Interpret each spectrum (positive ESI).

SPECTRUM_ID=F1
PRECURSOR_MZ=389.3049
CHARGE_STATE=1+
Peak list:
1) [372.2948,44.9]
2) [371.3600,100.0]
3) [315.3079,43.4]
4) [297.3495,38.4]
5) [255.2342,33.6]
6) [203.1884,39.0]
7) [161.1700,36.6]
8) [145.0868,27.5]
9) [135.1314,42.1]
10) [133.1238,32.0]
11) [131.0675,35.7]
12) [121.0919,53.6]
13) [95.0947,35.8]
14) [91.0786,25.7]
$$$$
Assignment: Ion formula C25H41O3+; adduct and structure open. A better scan would help confirm this. Some main peaks are unassigned, so the spectrum may be mixed. Retention time: 928 s.

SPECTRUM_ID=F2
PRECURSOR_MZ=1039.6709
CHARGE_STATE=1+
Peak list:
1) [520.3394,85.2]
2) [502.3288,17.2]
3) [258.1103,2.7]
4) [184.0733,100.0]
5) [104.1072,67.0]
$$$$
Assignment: Best ion formula, uncertain: C52H101N2O14P2+. Likely class: Glycerophospholipids. Retention time: 984 s.
Peak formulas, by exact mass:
- 184.0733 C5H15NO4P+
- 104.1072 C5H14NO+

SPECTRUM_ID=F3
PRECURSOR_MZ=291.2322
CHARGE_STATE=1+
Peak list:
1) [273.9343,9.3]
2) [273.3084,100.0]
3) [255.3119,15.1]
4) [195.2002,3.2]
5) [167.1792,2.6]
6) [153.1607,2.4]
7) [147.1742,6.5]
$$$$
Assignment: Ion formula C19H31O2+; adduct and structure open. A better scan would help confirm this. Some main peaks are unassigned, so the spectrum may be mixed. Retention time: 1074 s.

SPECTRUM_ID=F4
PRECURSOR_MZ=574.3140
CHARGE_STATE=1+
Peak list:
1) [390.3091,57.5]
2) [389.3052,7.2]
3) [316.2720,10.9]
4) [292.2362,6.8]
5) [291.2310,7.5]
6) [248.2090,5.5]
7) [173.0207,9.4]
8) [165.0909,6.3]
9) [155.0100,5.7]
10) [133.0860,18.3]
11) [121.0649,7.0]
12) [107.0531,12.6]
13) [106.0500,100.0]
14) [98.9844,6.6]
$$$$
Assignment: Best ion formula, uncertain: C28H49NO9P+. Retention time: 977 s.
Peak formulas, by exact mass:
- 389.3052 C25H41O3+
- 291.2310 C19H31O2+
- 173.0207 C3H10O6P+
- 165.0909 C10H13O2+
- 155.0100 C3H8O5P+
- 133.0860 C6H13O3+
- 121.0649 C8H9O+
- 106.0500 C3H8NO3+
- 98.9844 H4O4P+

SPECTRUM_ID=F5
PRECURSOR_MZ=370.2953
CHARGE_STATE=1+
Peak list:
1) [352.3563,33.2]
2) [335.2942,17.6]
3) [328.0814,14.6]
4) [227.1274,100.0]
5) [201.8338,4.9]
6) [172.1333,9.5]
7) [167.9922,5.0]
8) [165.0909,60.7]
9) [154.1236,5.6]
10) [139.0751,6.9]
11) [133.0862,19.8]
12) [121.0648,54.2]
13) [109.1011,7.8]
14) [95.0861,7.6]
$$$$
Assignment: C21H40NO4+; most likely C21H36O4 as [M+NH4]+. No structure assigned. Retention time: 1061 s.
Peak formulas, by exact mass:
- 227.1274 C12H19O4+
- 172.1333 C9H18NO2+
- 165.0909 C10H13O2+
- 154.1236 C9H16NO+
- 139.0751 C8H11O2+
- 121.0648 C8H9O+
- 109.1011 C8H13+
- 95.0861 C7H11+

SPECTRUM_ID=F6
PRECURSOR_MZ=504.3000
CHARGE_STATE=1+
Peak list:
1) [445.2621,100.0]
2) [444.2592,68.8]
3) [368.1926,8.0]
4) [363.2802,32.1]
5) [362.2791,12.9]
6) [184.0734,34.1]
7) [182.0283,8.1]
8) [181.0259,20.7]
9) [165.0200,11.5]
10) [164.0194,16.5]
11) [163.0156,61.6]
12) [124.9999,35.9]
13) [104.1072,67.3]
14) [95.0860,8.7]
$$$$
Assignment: Neutral losses: C2H8NO4P to 363.2802. Low-mass fragments fit 104.1072 C5H14NO+, 95.0860 C7H11+. Formula: undetermined. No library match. Retention time: 949 s.

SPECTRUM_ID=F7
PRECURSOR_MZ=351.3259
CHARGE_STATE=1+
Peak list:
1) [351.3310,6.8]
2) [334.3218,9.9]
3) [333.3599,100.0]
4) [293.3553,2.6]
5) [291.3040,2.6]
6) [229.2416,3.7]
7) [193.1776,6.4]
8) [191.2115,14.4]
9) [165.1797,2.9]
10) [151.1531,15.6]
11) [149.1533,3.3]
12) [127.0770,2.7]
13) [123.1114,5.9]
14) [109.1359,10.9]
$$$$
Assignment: Best ion formula, uncertain: C23H43O2+. A better scan would help confirm this. Some main peaks are unassigned, so the spectrum may be mixed. Retention time: 1068 s.

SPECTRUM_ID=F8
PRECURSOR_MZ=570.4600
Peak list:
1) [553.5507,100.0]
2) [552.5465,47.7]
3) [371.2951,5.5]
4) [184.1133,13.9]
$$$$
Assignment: Best ion formula, uncertain: C29H64NO9+. A better scan would help confirm this. Some main peaks are unassigned, so the spectrum may be mixed. Retention time: 1091 s.

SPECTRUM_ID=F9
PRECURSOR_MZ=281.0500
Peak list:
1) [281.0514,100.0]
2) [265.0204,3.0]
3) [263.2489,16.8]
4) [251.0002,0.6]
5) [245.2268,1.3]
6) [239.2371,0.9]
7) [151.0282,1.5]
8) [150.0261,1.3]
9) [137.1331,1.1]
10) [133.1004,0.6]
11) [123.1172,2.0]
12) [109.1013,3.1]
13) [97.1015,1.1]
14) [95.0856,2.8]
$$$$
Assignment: Low-mass fragments fit 95.0856 C7H11+. Formula: undetermined. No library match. Retention time: 1000 s.

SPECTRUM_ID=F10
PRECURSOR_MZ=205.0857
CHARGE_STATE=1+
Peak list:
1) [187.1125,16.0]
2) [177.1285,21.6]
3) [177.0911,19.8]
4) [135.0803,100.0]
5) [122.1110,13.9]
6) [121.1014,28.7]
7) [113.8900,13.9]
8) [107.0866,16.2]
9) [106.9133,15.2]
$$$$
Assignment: Best ion formula, uncertain: C12H13O3+. Retention time: 951 s.
Peak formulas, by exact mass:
- 177.0911 C11H13O2+ (CO lost)
- 135.0803 C9H11O+ (C3H2O2 lost)
- 121.1014 C9H13+ (C3O3 lost)
- 107.0866 C8H11+ (C4H2O3 lost)

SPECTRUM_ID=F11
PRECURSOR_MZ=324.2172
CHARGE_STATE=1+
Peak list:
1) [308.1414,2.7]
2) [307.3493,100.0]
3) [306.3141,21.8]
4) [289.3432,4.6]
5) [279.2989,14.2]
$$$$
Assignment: Best ion formula, uncertain: C18H30NO4+. Some main peaks are unassigned, so the spectrum may be mixed. Retention time: 1009 s.

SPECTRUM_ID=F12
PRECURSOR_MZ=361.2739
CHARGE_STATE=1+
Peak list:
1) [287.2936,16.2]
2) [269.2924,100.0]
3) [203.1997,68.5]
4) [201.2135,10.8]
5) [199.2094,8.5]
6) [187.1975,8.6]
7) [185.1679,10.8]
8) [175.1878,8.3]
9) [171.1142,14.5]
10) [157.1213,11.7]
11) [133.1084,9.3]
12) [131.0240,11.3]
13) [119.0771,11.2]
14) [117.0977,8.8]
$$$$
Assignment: Best ion formula, uncertain: C23H37O3+. Some main peaks are unassigned, so the spectrum may be mixed. Retention time: 947 s.

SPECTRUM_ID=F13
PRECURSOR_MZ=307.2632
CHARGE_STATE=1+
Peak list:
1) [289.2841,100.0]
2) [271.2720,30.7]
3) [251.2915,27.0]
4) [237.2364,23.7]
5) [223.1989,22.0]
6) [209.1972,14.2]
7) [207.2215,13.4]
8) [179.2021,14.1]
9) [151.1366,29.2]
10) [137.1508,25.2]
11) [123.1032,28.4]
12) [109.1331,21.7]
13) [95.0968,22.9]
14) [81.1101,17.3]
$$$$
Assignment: Ion formula C20H35O2+; adduct and structure open. A better scan would help confirm this. Some main peaks are unassigned, so the spectrum may be mixed. Retention time: 953 s.

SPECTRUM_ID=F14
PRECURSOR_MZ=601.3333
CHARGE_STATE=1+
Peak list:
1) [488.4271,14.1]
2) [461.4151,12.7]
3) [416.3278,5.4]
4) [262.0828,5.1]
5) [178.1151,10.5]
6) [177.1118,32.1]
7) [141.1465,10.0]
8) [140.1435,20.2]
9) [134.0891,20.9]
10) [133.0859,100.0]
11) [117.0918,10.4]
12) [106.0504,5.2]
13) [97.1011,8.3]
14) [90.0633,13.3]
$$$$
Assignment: Low-mass fragments fit 140.1435 C9H18N+, 106.0504 C3H8NO3+, 97.1011 C7H13+. Formula: undetermined. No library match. Retention time: 1070 s.

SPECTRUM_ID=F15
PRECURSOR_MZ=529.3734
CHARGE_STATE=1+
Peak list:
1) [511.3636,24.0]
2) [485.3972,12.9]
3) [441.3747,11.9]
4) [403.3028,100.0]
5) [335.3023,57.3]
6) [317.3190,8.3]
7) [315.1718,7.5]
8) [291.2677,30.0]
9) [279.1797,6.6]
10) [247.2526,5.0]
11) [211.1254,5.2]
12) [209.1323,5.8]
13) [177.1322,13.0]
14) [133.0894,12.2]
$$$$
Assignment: C29H53O8+; most likely C29H52O8 as [M+H]+. No structure assigned. A better scan would help confirm this. Retention time: 982 s.
Candidates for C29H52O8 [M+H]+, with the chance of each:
- 45% CCCCCCCCCc1ccc(OCCOCCOCCOCCOCCOCCOCCO)cc1
- 6% CCCCCCCCCc1ccccc1OCCOCCOCCOCCOCCOCCOCCO
- 49% none of these
Peak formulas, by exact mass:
- 511.3636 C29H51O7+ (H2O lost)
- 403.3028 C22H43O6+
- 317.3190 C23H41+
- 291.2677 C20H35O+
- 279.1797 C13H27O6+
- 209.1323 C16H17+

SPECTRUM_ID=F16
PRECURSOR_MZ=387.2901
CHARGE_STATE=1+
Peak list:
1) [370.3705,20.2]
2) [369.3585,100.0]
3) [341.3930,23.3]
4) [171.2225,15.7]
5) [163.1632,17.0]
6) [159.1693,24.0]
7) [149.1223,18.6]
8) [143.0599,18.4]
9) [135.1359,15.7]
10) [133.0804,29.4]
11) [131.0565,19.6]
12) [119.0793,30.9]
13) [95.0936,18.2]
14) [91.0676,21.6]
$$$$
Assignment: Ion formula C25H39O3+; adduct and structure open. A better scan would help confirm this. Some main peaks are unassigned, so the spectrum may be mixed. Retention time: 1010 s.

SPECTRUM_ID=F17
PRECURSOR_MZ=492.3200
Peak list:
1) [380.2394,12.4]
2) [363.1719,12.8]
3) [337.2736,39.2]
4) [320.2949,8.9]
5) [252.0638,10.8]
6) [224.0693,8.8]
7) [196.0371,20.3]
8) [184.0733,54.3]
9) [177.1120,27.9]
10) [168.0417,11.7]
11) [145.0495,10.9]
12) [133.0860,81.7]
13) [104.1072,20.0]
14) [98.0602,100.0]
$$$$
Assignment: Low-mass fragments fit 104.1072 C5H14NO+. Formula candidates: C30H42N3O3+ 0.10. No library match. Retention time: 979 s.

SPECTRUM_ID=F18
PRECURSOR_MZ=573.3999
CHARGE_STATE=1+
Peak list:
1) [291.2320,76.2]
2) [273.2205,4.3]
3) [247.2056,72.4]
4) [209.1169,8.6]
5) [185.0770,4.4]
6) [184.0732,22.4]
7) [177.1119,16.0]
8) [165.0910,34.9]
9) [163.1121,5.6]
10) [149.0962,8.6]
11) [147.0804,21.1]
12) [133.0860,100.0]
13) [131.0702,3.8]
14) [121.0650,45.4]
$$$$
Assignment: [M+H]+ of C31H56O9; best candidate, uncertain: CCCCCCCCCc1ccc(OCCOCCOCCOCCOCCOCCOCCOCCO)cc1. Retention time: 960 s.
Candidates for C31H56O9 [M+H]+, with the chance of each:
- 54% CCCCCCCCCc1ccc(OCCOCCOCCOCCOCCOCCOCCOCCO)cc1
- 3% CCCCCCC(C)(C)c1ccc(OCCOCCOCCOCCOCCOCCOCCOCCO)cc1
- 3% CCC(C)CCC(CC)c1ccc(OCCOCCOCCOCCOCCOCCOCCOCCO)cc1
- 40% none of these
Peak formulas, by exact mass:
- 291.2320 C19H31O2+
- 273.2205 C19H29O+
- 247.2056 C17H27O+
- 209.1169 C12H17O3+
- 165.0910 C10H13O2+
- 163.1121 C11H15O+
- 149.0962 C10H13O+
- 147.0804 C10H11O+
- 121.0650 C8H9O+

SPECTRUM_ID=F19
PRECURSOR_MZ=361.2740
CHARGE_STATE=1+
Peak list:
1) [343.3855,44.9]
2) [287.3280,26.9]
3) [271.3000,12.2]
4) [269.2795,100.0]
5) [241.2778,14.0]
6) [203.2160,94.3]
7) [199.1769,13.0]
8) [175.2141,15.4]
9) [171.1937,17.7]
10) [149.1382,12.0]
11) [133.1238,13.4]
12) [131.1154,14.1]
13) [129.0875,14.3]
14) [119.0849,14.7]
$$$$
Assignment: Best ion formula, uncertain: C23H37O3+. Some main peaks are unassigned, so the spectrum may be mixed. Retention time: 1014 s.

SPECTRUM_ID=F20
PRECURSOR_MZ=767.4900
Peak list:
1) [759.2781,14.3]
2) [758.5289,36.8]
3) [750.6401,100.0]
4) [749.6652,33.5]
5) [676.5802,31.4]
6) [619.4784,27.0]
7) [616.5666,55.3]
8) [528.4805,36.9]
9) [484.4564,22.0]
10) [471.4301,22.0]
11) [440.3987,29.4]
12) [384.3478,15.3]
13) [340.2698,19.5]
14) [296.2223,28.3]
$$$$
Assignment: Ion formula C37H76KO13+; adduct and structure open. Another ion of the same compound would help confirm this. Some main peaks are unassigned, so the spectrum may be mixed. Retention time: 1077 s.

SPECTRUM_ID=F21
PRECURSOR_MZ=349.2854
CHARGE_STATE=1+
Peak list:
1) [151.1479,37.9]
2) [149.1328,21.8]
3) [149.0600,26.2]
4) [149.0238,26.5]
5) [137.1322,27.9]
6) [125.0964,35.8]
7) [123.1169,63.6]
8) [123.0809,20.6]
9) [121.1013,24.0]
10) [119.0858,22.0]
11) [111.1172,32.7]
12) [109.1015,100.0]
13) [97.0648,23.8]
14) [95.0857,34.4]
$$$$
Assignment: Low-mass fragments fit 149.1328 C11H17+, 123.1169 C9H15+, 121.1013 C9H13+, 119.0858 C9H11+, 111.1172 C8H15+, 109.1015 C8H13+, 95.0857 C7H11+. Formula candidates: C21H37N2O2+ 0.26. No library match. Retention time: 1076 s.

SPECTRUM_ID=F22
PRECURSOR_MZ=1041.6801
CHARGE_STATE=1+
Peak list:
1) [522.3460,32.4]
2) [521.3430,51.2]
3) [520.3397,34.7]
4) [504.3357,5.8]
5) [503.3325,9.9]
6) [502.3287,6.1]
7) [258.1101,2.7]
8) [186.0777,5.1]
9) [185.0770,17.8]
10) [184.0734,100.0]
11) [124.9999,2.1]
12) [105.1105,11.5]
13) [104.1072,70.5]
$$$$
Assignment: Best ion formula, uncertain: C52H101N2O14P2+. What was isolated is the M+2 isotope of that ion. Retention time: 995 s.

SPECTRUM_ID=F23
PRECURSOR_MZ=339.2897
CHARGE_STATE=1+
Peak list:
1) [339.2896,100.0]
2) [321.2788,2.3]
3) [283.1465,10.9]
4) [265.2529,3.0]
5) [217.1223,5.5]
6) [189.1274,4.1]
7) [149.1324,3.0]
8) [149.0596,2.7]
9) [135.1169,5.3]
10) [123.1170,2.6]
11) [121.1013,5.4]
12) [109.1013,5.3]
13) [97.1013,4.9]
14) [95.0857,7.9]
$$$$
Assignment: Best ion formula, uncertain: C21H39O3+. Retention time: 1016 s.
Peak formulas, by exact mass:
- 339.2896 precursor
- 321.2788 C21H37O2+ (H2O lost)
- 265.2529 C18H33O+ (C3H6O2 lost)
- 149.1324 C11H17+
- 135.1169 C10H15+
- 123.1170 C9H15+
- 121.1013 C9H13+
- 109.1013 C8H13+
- 97.1013 C7H13+
- 95.0857 C7H11+

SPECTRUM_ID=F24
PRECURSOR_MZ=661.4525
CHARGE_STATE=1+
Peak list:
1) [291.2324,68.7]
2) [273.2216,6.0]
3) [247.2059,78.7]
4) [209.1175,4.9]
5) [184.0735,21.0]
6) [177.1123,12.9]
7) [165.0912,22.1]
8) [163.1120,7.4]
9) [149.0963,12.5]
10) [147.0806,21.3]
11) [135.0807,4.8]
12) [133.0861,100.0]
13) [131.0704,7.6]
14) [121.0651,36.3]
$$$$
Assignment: [M+H]+ of C35H64O11; a weak lead is CCCCCCCCCc1ccc(OCCOCCOCCOCCOCCOCCOCCOCCOCCOCCO)cc1 or something close to it. Retention time: 938 s.
Candidates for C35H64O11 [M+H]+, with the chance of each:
- 41% CCCCCCCCCc1ccc(OCCOCCOCCOCCOCCOCCOCCOCCOCCOCCO)cc1
- 4% CCCCCCCCCc1ccccc1OCCOCCOCCOCCOCCOCCOCCOCCOCCOCCO
- 55% none of these
Peak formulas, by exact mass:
- 291.2324 C19H31O2+
- 273.2216 C19H29O+
- 247.2059 C17H27O+
- 209.1175 C12H17O3+
- 177.1123 C8H17O4+
- 165.0912 C10H13O2+
- 163.1120 C11H15O+
- 149.0963 C10H13O+
- 147.0806 C10H11O+
- 135.0807 C9H11O+
- 133.0861 C6H13O3+
- 131.0704 C6H11O3+
- 121.0651 C8H9O+

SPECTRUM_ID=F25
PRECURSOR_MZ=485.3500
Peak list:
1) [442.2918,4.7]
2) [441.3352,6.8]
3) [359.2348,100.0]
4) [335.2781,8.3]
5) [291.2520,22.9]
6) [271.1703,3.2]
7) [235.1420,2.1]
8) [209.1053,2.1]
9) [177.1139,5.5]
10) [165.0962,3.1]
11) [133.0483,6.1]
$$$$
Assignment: Ion formula C27H49O7+; adduct and structure open. A better scan would help confirm this. Some main peaks are unassigned, so the spectrum may be mixed. Retention time: 1017 s.

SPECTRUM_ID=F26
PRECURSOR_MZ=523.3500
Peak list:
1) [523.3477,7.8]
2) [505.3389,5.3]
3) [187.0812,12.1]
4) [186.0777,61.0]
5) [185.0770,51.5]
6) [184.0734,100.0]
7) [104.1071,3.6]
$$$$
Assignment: Formula candidates: C30H48N2NaO4+ 0.09. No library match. Retention time: 945 s.

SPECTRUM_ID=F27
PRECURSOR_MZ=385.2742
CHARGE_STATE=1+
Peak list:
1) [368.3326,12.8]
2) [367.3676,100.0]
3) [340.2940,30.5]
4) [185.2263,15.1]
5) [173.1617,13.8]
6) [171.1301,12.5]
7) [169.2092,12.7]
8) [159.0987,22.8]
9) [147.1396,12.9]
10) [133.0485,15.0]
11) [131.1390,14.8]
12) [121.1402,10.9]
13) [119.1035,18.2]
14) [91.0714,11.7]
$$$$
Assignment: Ion formula C25H37O3+; adduct and structure open. A better scan would help confirm this. Some main peaks are unassigned, so the spectrum may be mixed. Retention time: 974 s.

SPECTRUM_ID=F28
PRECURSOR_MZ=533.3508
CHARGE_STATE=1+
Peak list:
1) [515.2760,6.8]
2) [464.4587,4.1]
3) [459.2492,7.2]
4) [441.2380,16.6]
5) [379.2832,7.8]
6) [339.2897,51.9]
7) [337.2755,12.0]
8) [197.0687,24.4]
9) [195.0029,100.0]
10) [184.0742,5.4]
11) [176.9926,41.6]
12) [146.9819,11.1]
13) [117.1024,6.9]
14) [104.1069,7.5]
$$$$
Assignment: Low-mass fragments fit 117.1024 C5H13N2O+, 104.1069 C5H14NO+. Formula: undetermined. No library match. Retention time: 1026 s.

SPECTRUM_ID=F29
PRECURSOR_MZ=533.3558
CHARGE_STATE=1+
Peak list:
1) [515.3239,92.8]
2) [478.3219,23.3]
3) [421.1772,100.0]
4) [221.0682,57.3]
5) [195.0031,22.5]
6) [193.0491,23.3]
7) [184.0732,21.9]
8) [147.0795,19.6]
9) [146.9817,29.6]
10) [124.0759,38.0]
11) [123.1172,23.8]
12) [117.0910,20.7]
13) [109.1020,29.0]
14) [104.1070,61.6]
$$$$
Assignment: Low-mass fragments fit 123.1172 C9H15+, 109.1020 C8H13+, 104.1070 C5H14NO+. Formula: undetermined. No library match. Retention time: 1086 s.

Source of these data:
Species: Mus musculus; MERS coronavirus
Acquired on: LTQ Orbitrap Velos
Preparation in this study: MPLEx chloroform/methanol extraction of lung homogenate; lipid (organic) phase analysed by LC-MS/MS on an LTQ Orbitrap Velos, positive mode, HSS T3 column.
Treatment: icMERS-CoV MA1 infection, 5x10^4 pfu
Dose: 5x10^4 pfu
Method: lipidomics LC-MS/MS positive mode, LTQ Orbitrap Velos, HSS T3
Material: lung
Strain: C57BL/6J-hDPP4
Time: day 2
Study: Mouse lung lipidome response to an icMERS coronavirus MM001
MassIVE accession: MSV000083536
